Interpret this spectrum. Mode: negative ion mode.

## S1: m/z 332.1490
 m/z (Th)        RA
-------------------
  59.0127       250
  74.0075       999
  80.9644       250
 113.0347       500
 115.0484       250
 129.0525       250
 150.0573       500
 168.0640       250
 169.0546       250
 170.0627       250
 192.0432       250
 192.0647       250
By mass alone: 113.0347 C4H5N2O2-, 59.0127 C2H3O2-. No formula scored well. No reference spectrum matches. The spectrum may be mixed. It comes off at 112 s.

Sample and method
Species: Homo sapiens
Instrument: ABI Sciex 6600 TripleTOF
Strain: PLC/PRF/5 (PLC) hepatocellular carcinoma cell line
Material: Cultured cells
Genotype: wild type
Sample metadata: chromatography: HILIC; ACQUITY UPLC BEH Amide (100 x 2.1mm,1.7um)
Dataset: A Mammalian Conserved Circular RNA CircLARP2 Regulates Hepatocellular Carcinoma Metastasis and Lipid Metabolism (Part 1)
